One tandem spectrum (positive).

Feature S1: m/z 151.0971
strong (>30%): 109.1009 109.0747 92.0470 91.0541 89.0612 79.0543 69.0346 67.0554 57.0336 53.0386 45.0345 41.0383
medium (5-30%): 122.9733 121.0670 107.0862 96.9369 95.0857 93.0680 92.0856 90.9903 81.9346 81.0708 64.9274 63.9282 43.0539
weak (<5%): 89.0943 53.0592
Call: Best ion formula, uncertain: C6H15O4+. Retention time: 542 s.

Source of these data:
Species: Homo sapiens
Instrument: 6545 Q-TOF LC/MS
Sample metadata: dose: 5 uL injection; method: reversed-phase LC
Dataset: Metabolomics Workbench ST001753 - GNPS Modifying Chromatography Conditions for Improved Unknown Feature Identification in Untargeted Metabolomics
Tags: GNPS
